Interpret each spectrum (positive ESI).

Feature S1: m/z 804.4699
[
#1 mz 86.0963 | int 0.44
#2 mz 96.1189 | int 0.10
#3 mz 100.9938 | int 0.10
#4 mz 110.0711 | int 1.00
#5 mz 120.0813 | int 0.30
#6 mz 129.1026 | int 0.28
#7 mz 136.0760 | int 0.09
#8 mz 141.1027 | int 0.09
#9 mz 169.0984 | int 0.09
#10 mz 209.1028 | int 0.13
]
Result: Low-mass fragments fit 136.0760 C8H10NO+, 129.1026 C6H13N2O+, 110.0711 C5H8N3+, 86.0963 C5H12N+. Commonly read as 110.0711 (histidine immonium), 86.0963 (leucine or isoleucine immonium), though other structures fit. The spectrum may be mixed. RT 17.0 min. Collision energy 50.

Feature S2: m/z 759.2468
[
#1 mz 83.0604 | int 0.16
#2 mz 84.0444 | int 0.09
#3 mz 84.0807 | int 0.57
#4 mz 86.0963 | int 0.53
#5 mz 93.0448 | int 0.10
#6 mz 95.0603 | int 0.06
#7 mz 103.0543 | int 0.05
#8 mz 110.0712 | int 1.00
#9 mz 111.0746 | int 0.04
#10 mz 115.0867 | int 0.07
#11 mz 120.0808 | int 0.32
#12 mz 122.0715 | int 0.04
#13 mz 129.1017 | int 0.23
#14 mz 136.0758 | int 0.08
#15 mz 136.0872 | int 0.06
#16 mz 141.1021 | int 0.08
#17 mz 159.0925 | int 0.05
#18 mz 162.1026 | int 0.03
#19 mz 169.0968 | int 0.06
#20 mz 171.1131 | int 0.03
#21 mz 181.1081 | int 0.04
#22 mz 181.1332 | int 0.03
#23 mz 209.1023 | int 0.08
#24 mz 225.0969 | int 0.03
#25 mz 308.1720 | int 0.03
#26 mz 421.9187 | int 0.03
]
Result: Tentative formulas, best first: C36H40N4NaO13+, score 0.11. Low-mass fragments fit 169.0968 C8H13N2O2+, 141.1021 C7H13N2O+, 136.0872 C7H10N3+, 136.0758 C8H10NO+, 129.1017 C6H13N2O+, 120.0808 C8H10N+, 115.0867 C5H11N2O+, 110.0712 C5H8N3+, 103.0543 C8H7+, 95.0603 C5H7N2+, 93.0448 C5H5N2+, 86.0963 C5H12N+, 84.0807 C5H10N+, 84.0444 C4H6NO+, 83.0604 C4H7N2+. Commonly read as 120.0808 (phenylalanine immonium), 110.0712 (histidine immonium), 86.0963 (leucine or isoleucine immonium), though other structures fit. The spectrum may be mixed. RT 17.0 min. Collision energy 50.

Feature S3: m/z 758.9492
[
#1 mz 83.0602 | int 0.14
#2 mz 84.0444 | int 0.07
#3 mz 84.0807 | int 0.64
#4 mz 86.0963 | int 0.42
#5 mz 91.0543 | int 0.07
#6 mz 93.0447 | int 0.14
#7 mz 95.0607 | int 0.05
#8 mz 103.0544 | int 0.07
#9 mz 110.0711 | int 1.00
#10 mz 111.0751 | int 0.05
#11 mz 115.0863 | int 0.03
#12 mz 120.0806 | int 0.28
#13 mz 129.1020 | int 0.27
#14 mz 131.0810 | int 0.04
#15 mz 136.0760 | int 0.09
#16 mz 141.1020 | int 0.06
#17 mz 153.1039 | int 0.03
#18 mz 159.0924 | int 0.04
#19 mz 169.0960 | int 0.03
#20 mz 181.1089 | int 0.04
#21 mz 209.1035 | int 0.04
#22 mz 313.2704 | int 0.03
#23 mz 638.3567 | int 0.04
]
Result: Low-mass fragments fit 141.1020 C7H13N2O+, 136.0760 C8H10NO+, 129.1020 C6H13N2O+, 120.0806 C8H10N+, 110.0711 C5H8N3+, 103.0544 C8H7+, 95.0607 C5H7N2+, 93.0447 C5H5N2+, 91.0543 C7H7+, 86.0963 C5H12N+, 84.0807 C5H10N+, 84.0444 C4H6NO+, 83.0602 C4H7N2+. Commonly read as 120.0806 (phenylalanine immonium), 110.0711 (histidine immonium), 86.0963 (leucine or isoleucine immonium), though other structures fit. The spectrum may be mixed. RT 17.1 min. Collision energy 50.

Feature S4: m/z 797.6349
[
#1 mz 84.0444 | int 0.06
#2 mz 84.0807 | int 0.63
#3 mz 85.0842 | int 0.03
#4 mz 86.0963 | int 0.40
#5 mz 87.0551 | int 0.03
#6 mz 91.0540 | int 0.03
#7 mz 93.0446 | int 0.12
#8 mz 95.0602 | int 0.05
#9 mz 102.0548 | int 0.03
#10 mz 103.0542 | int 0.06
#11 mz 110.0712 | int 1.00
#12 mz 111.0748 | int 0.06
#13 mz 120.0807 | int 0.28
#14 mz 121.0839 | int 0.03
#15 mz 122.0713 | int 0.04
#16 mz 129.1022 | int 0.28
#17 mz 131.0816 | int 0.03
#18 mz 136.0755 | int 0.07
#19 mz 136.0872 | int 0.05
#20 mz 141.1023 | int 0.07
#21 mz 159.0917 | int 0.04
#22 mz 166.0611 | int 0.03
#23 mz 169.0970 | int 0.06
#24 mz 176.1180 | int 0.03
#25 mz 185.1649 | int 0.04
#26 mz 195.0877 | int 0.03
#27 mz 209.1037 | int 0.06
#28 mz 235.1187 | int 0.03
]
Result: Low-mass fragments fit 169.0970 C8H13N2O2+, 141.1023 C7H13N2O+, 136.0755 C8H10NO+, 129.1022 C6H13N2O+, 120.0807 C8H10N+, 110.0712 C5H8N3+, 103.0542 C8H7+, 95.0602 C5H7N2+, 93.0446 C5H5N2+, 86.0963 C5H12N+, 84.0807 C5H10N+, 84.0444 C4H6NO+. Commonly read as 120.0807 (phenylalanine immonium), 110.0712 (histidine immonium), 86.0963 (leucine or isoleucine immonium), though other structures fit. The spectrum may be mixed. RT 17.1 min. Collision energy 50.

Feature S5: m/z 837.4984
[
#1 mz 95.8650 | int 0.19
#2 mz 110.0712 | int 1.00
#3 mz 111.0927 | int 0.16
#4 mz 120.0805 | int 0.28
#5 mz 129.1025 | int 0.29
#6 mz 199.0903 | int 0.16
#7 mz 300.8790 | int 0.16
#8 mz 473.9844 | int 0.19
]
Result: Low-mass fragments fit 129.1025 C6H13N2O+, 120.0805 C8H10N+, 110.0712 C5H8N3+. Commonly read as 120.0805 (phenylalanine immonium), 110.0712 (histidine immonium), though other structures fit. The spectrum may be mixed. RT 17.2 min. Collision energy 50.

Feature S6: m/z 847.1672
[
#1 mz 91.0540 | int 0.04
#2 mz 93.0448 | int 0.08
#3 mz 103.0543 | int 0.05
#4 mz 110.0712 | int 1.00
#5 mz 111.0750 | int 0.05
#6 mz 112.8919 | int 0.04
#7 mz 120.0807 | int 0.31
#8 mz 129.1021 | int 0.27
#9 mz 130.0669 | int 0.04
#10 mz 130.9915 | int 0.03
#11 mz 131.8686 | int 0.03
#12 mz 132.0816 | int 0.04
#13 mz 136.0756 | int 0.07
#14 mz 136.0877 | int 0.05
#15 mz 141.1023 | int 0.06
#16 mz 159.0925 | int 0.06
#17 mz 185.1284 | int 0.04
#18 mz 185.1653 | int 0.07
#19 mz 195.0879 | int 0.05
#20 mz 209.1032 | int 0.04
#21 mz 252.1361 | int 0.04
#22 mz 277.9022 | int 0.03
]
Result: Low-mass fragments fit 141.1023 C7H13N2O+, 136.0756 C8H10NO+, 129.1021 C6H13N2O+, 120.0807 C8H10N+, 110.0712 C5H8N3+, 93.0448 C5H5N2+. Commonly read as 120.0807 (phenylalanine immonium), 110.0712 (histidine immonium), though other structures fit. The spectrum may be mixed. RT 17.2 min. Collision energy 50.

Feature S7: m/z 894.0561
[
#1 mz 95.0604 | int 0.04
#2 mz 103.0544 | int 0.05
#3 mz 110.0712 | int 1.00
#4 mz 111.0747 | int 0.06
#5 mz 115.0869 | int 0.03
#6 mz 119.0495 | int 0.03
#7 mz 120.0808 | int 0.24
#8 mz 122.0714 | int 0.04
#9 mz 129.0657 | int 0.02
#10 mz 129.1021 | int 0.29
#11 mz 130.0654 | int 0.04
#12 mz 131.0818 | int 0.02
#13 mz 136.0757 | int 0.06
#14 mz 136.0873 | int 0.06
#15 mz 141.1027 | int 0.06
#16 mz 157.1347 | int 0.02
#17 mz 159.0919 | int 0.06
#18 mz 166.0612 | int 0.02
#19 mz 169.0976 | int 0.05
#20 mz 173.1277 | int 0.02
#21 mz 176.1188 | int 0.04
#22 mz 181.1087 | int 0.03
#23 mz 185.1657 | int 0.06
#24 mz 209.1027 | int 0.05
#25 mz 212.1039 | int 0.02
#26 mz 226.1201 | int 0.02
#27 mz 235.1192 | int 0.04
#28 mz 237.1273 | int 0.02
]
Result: Low-mass fragments fit 159.0919 C10H11N2+, 136.0757 C8H10NO+, 129.1021 C6H13N2O+, 120.0808 C8H10N+, 110.0712 C5H8N3+. Commonly read as 120.0808 (phenylalanine immonium), 110.0712 (histidine immonium), though other structures fit. The spectrum may be mixed. RT 17.2 min. Collision energy 50.

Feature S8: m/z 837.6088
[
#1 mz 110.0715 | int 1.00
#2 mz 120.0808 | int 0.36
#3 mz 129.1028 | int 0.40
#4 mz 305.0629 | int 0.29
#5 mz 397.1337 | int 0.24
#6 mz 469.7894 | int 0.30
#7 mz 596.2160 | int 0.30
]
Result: Low-mass fragments fit 120.0808 C8H10N+, 110.0715 C5H8N3+. Commonly read as 120.0808 (phenylalanine immonium), 110.0715 (histidine immonium), though other structures fit. The spectrum may be mixed. RT 17.2 min. Collision energy 50.

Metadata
Source: Homo sapiens (uninfected)
Acquired on: Thermo Orbitrap Exploris 240
Sample metadata: time: 8 h; material: red blood cells; treatment: vehicle (DMSO); health: uninfected; chromatography: HILIC; Atlantis Premier BEH Z-HILIC (100 x 2.1mm, 1.7um)
Data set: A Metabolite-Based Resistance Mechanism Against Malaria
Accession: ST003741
